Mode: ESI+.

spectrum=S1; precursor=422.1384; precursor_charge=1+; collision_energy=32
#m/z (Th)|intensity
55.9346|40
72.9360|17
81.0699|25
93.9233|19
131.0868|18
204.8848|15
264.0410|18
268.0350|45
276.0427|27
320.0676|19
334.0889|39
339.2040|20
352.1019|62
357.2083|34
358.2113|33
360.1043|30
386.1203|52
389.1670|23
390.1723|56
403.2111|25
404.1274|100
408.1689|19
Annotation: Mass differences fit H2O to 404.1274. Low-mass fragments fit 81.0699 C6H9+. No formula scored well. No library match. Observed at 591 s.

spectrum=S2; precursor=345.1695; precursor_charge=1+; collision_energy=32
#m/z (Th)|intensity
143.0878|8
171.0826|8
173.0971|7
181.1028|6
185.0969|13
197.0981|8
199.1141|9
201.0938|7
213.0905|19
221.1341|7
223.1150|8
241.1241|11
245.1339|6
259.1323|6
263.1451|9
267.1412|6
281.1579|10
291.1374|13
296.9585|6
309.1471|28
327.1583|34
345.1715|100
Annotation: Composition C20H25O5+; not identified further. This scan alone may not settle the call. Observed at 592 s.

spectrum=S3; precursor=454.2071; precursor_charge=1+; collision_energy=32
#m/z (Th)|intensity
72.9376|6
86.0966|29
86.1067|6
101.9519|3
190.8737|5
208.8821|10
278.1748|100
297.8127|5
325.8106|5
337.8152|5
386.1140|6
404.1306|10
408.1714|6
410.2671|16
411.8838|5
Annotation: Best ion formula, uncertain: C22H32NO9+. Observed at 593 s.
Peak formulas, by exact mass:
- 86.0966 = C5H12N+
- 278.1748 = C16H24NO3+ loss of C6H8O6

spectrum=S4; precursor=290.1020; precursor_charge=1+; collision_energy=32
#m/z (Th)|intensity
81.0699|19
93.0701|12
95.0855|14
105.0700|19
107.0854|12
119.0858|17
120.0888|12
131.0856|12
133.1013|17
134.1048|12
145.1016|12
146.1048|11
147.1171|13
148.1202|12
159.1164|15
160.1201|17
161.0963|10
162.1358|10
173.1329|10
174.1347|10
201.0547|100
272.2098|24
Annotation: Ranked ion formulas (unconfirmed): C15H16NO5+, score 0.62. If right, neutral C15H15NO5, [M+H]+. If C15H16NO5+: assigned ions: 201.0547 C12H9O3+, 161.0963 C11H13O+, 159.1164 C12H15+, 145.1016 C11H13+, 133.1013 C10H13+, 131.0856 C10H11+, 119.0858 C9H11+, 107.0854 C8H11+, 105.0700 C8H9+, 95.0855 C7H11+, 93.0701 C7H9+, 81.0699 C6H9+. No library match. The spectrum may be mixed. Observed at 597 s.

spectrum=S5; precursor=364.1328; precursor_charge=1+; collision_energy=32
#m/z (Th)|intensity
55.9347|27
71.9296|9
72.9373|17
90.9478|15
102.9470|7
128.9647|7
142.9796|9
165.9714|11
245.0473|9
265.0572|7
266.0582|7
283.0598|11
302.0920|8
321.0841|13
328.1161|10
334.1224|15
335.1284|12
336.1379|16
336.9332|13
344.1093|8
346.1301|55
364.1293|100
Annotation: Mass differences fit CO to 336.1379, CH2O to 334.1224. No formula scored well. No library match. Observed at 602 s.

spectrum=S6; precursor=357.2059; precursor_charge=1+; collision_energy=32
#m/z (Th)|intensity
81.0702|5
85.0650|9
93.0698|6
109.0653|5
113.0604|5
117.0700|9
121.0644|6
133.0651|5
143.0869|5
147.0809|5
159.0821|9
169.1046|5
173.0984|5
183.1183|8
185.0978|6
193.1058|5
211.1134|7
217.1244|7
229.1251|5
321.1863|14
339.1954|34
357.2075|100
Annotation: [M+H]+ of C22H28O4; best candidate, uncertain: vamorolone, CC1CC2C3CCC4=CC(=O)C=CC4(C)C3=CCC2(C)C1(O)C(=O)CO. Observed at 607 s.
Structure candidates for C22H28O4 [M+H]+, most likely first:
- vamorolone, CC1CC2C3CCC4=CC(=O)C=CC4(C)C3=CCC2(C)C1(O)C(=O)CO: 0.58
- CC1CC2C3CCC4=CC(=O)C=CC4(C)C34OC4CC2(C)C1C(=O)CO: 0.05
- other: 0.37
Peak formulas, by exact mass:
- 81.0702 = C6H9+
- 85.0650 = C5H9O+
- 93.0698 = C7H9+
- 109.0653 = C7H9O+
- 113.0604 = C6H9O2+
- 117.0700 = C9H9+
- 121.0644 = C8H9O+
- 133.0651 = C9H9O+
- 147.0809 = C10H11O+
- 339.1954 = C22H27O3+ loss of H2O
- 357.2075 = C22H29O4+ (precursor)

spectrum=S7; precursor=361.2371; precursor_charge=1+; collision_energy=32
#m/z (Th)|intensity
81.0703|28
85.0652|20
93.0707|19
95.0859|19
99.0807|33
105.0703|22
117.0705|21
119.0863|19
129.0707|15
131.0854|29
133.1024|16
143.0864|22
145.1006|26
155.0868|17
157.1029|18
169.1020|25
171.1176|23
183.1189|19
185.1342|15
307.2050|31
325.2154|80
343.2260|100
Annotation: Mass differences fit H2O to 343.2260, 2 H2O to 325.2154, 3 H2O to 307.2050. Low-mass fragments fit 131.0854 C10H11+, 117.0705 C9H9+, 105.0703 C8H9+, 99.0807 C6H11O+, 95.0859 C7H11+, 85.0652 C5H9O+, 81.0703 C6H9+. No formula scored well. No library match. Observed at 608 s.

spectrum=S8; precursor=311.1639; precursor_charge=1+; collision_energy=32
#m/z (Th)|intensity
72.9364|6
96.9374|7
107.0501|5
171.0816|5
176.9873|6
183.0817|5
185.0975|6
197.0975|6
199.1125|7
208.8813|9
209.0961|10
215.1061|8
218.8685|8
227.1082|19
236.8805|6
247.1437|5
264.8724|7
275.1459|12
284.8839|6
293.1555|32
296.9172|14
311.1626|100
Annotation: Composition C20H23O3+; not identified further. May be an in-source fragment. Observed at 610 s.

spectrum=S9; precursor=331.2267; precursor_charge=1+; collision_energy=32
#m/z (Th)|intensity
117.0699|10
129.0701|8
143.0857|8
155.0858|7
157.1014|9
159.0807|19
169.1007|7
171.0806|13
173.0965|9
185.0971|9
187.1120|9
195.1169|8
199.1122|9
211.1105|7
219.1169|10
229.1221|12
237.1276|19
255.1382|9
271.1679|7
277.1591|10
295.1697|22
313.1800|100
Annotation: Composition C21H31O3+; not identified further. This ion alone may not settle the call. Much of the strong signal is not assigned to this ion. The spectrum may be mixed. Observed at 612 s.

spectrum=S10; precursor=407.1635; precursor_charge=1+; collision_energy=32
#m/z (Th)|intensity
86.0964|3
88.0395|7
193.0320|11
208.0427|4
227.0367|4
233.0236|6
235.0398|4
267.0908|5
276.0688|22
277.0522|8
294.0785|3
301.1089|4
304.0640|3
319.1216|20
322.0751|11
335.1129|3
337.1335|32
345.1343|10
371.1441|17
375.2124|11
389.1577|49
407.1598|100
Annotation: Low-mass fragments fit 88.0395 C3H6NO2+, 86.0964 C5H12N+. No formula scored well. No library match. The spectrum may be mixed. Observed at 616 s.

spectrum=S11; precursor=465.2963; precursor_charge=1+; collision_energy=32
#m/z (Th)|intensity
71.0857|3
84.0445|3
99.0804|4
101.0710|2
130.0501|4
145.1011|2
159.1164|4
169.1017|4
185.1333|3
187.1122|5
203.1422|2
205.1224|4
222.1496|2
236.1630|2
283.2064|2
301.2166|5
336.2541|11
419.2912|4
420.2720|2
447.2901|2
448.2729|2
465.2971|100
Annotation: Best ion formula, uncertain: C25H41N2O6+. Observed at 618 s.
Peak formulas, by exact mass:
- 71.0857 = C5H11+
- 84.0445 = C4H6NO+
- 99.0804 = C6H11O+
- 101.0710 = C4H9N2O+
- 130.0501 = C5H8NO3+
- 145.1011 = C11H13+
- 159.1164 = C12H15+
- 169.1017 = C13H13+
- 185.1333 = C14H17+
- 187.1122 = C13H15O+
- 203.1422 = C14H19O+
- 205.1224 = C13H17O2+
- 222.1496 = C13H20NO2+
- 283.2064 = C20H27O+ loss of C5H14N2O5
- 301.2166 = C20H29O2+ loss of C5H12N2O4
- 336.2541 = C20H34NO3+ loss of C5H7NO3
- 419.2912 = C24H39N2O4+ loss of CH2O2
- 465.2971 = C25H41N2O6+ (precursor)

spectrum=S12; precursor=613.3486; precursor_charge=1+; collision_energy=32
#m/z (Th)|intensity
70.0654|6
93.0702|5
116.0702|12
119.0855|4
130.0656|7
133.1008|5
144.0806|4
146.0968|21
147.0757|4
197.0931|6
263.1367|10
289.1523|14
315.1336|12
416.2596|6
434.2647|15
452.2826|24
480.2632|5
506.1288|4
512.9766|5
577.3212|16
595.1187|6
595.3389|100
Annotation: Best ion formula, uncertain: C34H49N2O8+. Observed at 623 s.
Peak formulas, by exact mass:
- 70.0654 = C4H8N+
- 93.0702 = C7H9+
- 116.0702 = C5H10NO2+
- 119.0855 = C9H11+
- 130.0656 = C9H8N+
- 133.1008 = C10H13+
- 144.0806 = C10H10N+
- 146.0968 = C10H12N+
- 147.0757 = C5H11N2O3+
- 197.0931 = C9H13N2O3+
- 315.1336 = C17H19N2O4+
- 416.2596 = C28H34NO2+ loss of C6H15NO6
- 452.2826 = C31H36N2O+•
- 595.3389 = C34H47N2O7+ loss of H2O

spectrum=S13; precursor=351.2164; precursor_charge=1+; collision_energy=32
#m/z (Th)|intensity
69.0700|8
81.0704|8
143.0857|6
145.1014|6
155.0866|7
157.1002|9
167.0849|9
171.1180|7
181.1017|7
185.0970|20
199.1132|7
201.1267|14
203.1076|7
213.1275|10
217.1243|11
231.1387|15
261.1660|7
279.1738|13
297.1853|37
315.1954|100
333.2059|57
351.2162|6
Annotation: C20H31O5+; most likely C20H30O5 as [M+H]+. No structure assigned. Observed at 623 s.
Peak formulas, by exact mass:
- 69.0700 = C5H9+
- 81.0704 = C6H9+
- 143.0857 = C11H11+
- 145.1014 = C11H13+
- 167.0849 = C13H11+ loss of C7H20O5
- 181.1017 = C14H13+ loss of C6H18O5
- 185.0970 = C13H13O+ loss of C7H18O4
- 201.1267 = C14H17O+ loss of C6H14O4
- 203.1076 = C13H15O2+ loss of C7H16O3
- 231.1387 = C15H19O2+ loss of C5H12O3
- 279.1738 = C20H23O+ loss of H8O4
- 297.1853 = C20H25O2+ loss of 3 H2O
- 315.1954 = C20H27O3+ loss of 2 H2O
- 333.2059 = C20H29O4+ loss of H2O
- 351.2162 = C20H31O5+ (precursor)

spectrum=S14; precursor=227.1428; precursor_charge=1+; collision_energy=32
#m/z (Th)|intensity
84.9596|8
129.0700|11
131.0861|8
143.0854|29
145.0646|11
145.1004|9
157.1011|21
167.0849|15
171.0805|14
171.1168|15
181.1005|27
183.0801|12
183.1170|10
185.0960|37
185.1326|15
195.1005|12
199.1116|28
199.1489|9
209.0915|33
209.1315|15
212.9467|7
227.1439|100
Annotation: Mass differences fit H2O to 209.1315, C2H4 to 199.1116, C3H6 to 185.0960, C2H6O to 181.1005. Low-mass fragments fit 171.1168 C13H15+, 157.1011 C12H13+, 143.0854 C11H11+, 131.0861 C10H11+, 129.0700 C10H9+. No formula scored well. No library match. The spectrum may be mixed. Observed at 625 s.

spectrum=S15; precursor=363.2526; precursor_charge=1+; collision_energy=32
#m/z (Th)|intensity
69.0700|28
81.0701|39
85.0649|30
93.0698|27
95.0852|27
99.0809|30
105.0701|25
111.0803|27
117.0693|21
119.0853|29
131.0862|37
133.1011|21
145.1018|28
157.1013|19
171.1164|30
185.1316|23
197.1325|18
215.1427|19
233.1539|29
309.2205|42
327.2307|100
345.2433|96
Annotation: Composition C22H35O4+; not identified further. Observed at 629 s.
Peak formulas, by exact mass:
- 69.0700 = C5H9+
- 81.0701 = C6H9+
- 85.0649 = C5H9O+
- 93.0698 = C7H9+
- 95.0852 = C7H11+
- 99.0809 = C6H11O+
- 105.0701 = C8H9+
- 111.0803 = C7H11O+
- 117.0693 = C9H9+
- 119.0853 = C9H11+
- 131.0862 = C10H11+
- 133.1011 = C10H13+
- 145.1018 = C11H13+
- 157.1013 = C12H13+
- 171.1164 = C13H15+ loss of C9H20O4
- 185.1316 = C14H17+ loss of C8H18O4
- 197.1325 = C15H17+ loss of C7H18O4
- 215.1427 = C15H19O+ loss of C7H16O3
- 233.1539 = C15H21O2+ loss of C7H14O2
- 309.2205 = C22H29O+ loss of 3 H2O
- 345.2433 = C22H33O3+ loss of H2O

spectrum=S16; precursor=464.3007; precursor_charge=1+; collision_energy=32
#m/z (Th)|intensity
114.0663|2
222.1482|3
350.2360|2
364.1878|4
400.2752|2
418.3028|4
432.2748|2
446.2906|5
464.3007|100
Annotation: Composition C26H42NO6+; not identified further. This scan alone may not settle the call. Observed at 633 s.
Peak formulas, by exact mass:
- 222.1482 = C13H20NO2+
- 364.1878 = C20H28O6+•
- 432.2748 = C25H38NO5+ loss of CH4O
- 446.2906 = C26H40NO5+ loss of H2O
- 464.3007 = C26H42NO6+ (precursor)

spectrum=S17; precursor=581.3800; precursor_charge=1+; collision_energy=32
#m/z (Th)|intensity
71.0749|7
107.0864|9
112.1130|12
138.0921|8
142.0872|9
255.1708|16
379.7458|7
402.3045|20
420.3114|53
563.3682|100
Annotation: Best ion formula, uncertain: C31H53N2O8+. Observed at 634 s.
Peak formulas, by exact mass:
- 107.0864 = C8H11+
- 112.1130 = C7H14N+
- 138.0921 = C8H12NO+
- 142.0872 = C7H12NO2+
- 255.1708 = C13H23N2O3+
- 402.3045 = C28H38N2+•
- 420.3114 = C25H42NO4+ loss of C6H11NO4
- 563.3682 = C31H51N2O7+ loss of H2O

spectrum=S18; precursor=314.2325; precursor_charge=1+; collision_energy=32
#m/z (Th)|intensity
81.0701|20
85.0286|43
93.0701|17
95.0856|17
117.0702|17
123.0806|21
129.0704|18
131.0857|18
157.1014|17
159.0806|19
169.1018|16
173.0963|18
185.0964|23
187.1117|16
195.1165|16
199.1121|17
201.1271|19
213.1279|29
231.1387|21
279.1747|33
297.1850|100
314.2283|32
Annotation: Composition C17H32NO4+; not identified further. Class: Fatty Acyls. This scan alone may not settle the call. Observed at 636 s.
Peak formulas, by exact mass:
- 81.0701 = C6H9+
- 85.0286 = C4H5O2+
- 93.0701 = C7H9+
- 95.0856 = C7H11+
- 117.0702 = C9H9+ loss of C8H23NO4
- 123.0806 = C8H11O+ loss of C9H21NO3
- 129.0704 = C10H9+ loss of C7H23NO4
- 131.0857 = C10H11+ loss of C7H21NO4
- 157.1014 = C12H13+ loss of C5H19NO4
- 159.0806 = C11H11O+ loss of C6H21NO3
- 169.1018 = C13H13+ loss of C4H19NO4
- 201.1271 = C14H17O+ loss of C3H15NO3

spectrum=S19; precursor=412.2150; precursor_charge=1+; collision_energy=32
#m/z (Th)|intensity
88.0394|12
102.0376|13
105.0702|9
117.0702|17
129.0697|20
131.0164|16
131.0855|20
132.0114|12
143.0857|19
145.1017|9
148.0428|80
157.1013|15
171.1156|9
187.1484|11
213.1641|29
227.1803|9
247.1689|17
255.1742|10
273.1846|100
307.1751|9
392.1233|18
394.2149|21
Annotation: C21H34NO5S+; most likely C21H33NO5S as [M+H]+. No structure assigned. Observed at 648 s.
Peak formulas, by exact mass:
- 88.0394 = C3H6NO2+
- 102.0376 = C4H8NS+
- 105.0702 = C8H9+
- 117.0702 = C9H9+
- 129.0697 = C10H9+
- 131.0164 = C5H7O2S+
- 131.0855 = C10H11+
- 132.0114 = C4H6NO2S+
- 143.0857 = C11H11+
- 145.1017 = C11H13+
- 148.0428 = C5H10NO2S+
- 157.1013 = C12H13+
- 187.1484 = C14H19+
- 213.1641 = C16H21+ loss of C5H13NO5S
- 227.1803 = C17H23+ loss of C4H11NO5S
- 247.1689 = C16H23O2+ loss of C5H11NO3S
- 255.1742 = C18H23O+ loss of C3H11NO4S
- 273.1846 = C18H25O2+ loss of C3H9NO3S

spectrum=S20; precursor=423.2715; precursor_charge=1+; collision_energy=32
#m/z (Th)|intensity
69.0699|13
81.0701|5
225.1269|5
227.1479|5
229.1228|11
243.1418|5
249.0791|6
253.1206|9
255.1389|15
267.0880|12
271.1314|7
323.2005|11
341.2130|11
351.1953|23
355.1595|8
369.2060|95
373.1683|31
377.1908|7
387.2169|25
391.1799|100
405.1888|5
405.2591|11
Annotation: Low-mass fragments fit 81.0701 C6H9+, 69.0699 C5H9+. No formula scored well. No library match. The spectrum may be mixed. Observed at 648 s.

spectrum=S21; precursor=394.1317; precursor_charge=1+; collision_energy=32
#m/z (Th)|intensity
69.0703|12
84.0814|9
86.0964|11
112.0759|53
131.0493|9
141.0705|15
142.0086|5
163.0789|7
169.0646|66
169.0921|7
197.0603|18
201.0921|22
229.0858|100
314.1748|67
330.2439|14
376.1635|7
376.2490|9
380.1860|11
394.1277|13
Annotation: Mass differences fit SO3 to 314.1748. Ranked ion formulas (unconfirmed): C19H24NO6S+, score 0.82. If right, neutral C19H23NO6S, [M+H]+. If C19H24NO6S+: peaks explained: 314.1748 C19H24NO3+, 229.0858 C14H13O3+, 201.0921 C13H13O2+, 197.0603 C13H9O2+, 169.0646 C12H9O+, 163.0789 C7H15O2S+, 141.0705 C11H9+, 131.0493 C9H7O+, 112.0759 C6H10NO+, 86.0964 C5H12N+, 84.0814 C5H10N+, 69.0703 C5H9+. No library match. Observed at 651 s.

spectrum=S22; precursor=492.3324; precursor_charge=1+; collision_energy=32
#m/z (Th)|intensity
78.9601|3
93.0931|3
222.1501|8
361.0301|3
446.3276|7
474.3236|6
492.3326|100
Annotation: Best ion formula, uncertain: C28H46NO6+. Observed at 654 s.

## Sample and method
Species: Homo sapiens
Acquired on: Thermo Q Exactive HF-X Orbitrap
Clinical group: normal semen quality
Birth outcome: Not-live birth
Material: seminal plasma
Sample: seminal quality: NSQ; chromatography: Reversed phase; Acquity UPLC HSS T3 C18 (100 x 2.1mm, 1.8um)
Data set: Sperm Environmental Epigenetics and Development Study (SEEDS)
